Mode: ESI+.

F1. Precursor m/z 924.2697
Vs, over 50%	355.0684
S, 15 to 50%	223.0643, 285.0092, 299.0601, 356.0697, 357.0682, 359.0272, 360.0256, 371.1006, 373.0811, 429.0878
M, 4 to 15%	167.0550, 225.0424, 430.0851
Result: Likely siloxane background ion. Confidence 0.95. Retention 9.9 min.

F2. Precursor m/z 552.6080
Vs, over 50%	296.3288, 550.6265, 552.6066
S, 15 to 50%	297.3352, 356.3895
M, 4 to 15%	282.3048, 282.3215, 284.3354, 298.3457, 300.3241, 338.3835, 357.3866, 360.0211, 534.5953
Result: Ion formula probably C37H78NO+. Retention 9.2 min.

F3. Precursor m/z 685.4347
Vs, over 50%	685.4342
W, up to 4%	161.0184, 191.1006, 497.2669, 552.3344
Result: Ion formula probably C42H63NaO4P+. Another ion of the same compound would help confirm this. Retention 10.2 min.

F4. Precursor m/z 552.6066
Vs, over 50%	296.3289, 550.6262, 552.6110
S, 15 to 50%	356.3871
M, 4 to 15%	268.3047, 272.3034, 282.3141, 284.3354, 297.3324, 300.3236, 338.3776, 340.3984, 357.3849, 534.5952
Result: Ion formula probably C37H78NO+. Retention 9.7 min.

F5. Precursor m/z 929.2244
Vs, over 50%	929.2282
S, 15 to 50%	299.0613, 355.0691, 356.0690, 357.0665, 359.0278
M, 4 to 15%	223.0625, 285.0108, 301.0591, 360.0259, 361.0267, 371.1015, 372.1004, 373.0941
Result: Likely siloxane background ion. Confidence 0.95. Retention 9.8 min.

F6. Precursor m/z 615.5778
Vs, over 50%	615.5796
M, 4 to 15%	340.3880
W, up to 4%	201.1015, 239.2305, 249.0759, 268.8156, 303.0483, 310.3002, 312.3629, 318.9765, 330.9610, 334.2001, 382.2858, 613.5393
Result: Composition C38H76N2NaO2+; not identified further. Another ion of the same compound would help confirm this. Retention 9.5 min.

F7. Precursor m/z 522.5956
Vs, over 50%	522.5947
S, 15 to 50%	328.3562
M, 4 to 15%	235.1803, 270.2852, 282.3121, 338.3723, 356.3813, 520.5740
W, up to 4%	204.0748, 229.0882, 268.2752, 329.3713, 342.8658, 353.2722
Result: Ion formula probably C36H76N+. This scan alone may not settle the call. Retention 9.2 min.

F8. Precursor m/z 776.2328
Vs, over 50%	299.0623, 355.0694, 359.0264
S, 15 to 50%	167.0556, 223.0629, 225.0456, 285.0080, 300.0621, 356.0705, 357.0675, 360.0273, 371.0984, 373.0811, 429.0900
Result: Likely siloxane background ion. Confidence 0.95. Retention 9.0 min.

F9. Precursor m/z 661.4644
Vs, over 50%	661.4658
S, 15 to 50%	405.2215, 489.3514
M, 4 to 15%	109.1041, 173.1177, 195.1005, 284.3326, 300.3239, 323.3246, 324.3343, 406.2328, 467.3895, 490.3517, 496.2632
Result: Ion formula probably C37H66NaO8+. This scan alone may not settle the call. Retention 8.9 min.

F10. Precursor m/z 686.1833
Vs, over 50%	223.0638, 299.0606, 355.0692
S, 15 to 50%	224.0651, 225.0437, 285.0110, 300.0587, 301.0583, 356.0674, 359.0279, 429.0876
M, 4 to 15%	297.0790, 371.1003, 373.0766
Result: Likely siloxane background ion. Confidence 0.95. Retention 9.2 min.

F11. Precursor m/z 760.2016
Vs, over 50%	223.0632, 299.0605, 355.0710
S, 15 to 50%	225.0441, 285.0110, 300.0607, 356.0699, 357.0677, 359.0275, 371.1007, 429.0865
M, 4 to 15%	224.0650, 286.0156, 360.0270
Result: Likely siloxane background ion. Confidence 0.95. Retention 9.7 min.

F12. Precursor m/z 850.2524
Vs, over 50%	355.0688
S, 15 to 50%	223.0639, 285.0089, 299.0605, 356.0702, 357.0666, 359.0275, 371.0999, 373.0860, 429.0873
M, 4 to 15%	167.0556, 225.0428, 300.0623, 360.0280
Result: Likely siloxane background ion. Confidence 0.95. Retention 9.4 min.

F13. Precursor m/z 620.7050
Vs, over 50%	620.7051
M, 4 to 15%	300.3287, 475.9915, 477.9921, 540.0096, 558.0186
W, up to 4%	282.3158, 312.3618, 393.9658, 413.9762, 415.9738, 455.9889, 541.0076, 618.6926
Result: Likely inorganic or metal-containing ion. Confidence 0.80. Retention 10.1 min.

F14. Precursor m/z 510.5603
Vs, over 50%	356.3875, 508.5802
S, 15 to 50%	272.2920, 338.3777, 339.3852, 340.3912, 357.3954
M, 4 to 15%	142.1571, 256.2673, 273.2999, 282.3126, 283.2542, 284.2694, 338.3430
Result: Ion formula probably C34H72NO+. This scan alone may not settle the call. Retention 10.0 min.

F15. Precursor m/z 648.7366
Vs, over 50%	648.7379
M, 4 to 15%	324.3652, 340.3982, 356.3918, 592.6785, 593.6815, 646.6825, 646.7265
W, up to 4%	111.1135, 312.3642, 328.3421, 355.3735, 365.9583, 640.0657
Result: Ion formula probably C45H94N+. Retention 9.9 min.

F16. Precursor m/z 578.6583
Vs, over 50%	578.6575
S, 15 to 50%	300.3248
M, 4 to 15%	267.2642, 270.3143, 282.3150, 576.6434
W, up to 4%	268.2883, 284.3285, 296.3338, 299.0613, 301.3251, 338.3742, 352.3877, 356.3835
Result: Ion formula probably C40H84N+. Retention 10.0 min.

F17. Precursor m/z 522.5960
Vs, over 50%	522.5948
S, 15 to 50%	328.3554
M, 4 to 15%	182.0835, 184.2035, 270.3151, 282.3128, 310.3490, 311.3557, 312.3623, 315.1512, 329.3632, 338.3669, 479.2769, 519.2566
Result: Ion formula probably C36H76N+. Retention 9.7 min.

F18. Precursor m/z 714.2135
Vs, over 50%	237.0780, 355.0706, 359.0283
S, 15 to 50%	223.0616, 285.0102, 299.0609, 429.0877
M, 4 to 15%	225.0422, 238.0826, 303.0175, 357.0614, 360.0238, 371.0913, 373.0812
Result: Likely siloxane background ion. Confidence 0.95. Retention 9.3 min.

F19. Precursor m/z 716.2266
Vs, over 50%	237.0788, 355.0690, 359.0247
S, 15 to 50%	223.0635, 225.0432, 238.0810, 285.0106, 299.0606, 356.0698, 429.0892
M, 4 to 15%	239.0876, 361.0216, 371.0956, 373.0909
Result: Likely siloxane background ion. Confidence 0.95. Retention 9.3 min.

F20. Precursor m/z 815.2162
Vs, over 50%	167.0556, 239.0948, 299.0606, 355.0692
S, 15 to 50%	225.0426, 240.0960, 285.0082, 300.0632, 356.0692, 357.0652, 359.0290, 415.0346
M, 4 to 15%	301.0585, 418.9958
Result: Likely siloxane background ion. Confidence 0.95. Retention 9.4 min.

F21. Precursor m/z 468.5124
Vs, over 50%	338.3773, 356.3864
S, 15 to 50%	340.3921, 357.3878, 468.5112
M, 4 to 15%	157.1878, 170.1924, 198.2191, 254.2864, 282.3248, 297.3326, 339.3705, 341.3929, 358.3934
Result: Ion formula probably C31H66NO+. Retention 10.2 min.

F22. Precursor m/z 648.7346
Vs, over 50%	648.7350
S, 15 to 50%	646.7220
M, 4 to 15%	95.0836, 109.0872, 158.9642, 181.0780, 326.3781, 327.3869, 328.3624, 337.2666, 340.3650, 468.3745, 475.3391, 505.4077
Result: Ion formula probably C45H94N+. This scan alone may not settle the call. Retention 8.8 min.

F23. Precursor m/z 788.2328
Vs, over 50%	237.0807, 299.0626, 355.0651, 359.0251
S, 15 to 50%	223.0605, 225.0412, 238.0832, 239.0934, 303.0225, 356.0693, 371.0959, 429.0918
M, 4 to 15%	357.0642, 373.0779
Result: Likely siloxane background ion. Confidence 0.95. Retention 9.7 min.

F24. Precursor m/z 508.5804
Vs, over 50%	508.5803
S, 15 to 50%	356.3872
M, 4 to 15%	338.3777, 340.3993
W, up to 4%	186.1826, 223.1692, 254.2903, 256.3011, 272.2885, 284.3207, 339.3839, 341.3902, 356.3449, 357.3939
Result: Ion formula probably C35H74N+. Retention 9.5 min.

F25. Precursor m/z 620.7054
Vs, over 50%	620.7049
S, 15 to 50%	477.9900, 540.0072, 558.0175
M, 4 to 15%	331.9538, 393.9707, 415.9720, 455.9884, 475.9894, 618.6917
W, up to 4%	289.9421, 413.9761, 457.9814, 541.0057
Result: Likely inorganic or metal-containing ion. Confidence 0.80. Retention 9.5 min.

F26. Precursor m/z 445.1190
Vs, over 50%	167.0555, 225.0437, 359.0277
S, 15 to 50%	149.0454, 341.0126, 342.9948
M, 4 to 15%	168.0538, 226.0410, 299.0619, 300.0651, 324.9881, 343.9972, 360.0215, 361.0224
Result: Likely siloxane background ion. Confidence 0.95. Retention 9.1 min.

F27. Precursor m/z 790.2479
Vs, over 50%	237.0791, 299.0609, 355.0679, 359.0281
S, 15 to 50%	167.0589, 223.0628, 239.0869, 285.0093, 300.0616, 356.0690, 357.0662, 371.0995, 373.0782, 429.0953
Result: Likely siloxane background ion. Confidence 0.95. Retention 9.7 min.

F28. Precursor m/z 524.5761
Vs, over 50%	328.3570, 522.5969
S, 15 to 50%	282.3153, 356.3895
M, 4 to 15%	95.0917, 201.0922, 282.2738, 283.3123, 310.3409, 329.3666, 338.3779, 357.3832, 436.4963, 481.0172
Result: Ion formula probably C35H74NO+. Retention 9.8 min.

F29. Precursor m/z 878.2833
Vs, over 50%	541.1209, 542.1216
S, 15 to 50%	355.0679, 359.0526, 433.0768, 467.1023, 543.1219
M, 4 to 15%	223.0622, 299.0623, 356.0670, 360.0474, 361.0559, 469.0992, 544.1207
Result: Likely siloxane background ion. Confidence 0.95. Retention 9.4 min.

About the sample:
Acquired on: maXis
Run type: blank
Method: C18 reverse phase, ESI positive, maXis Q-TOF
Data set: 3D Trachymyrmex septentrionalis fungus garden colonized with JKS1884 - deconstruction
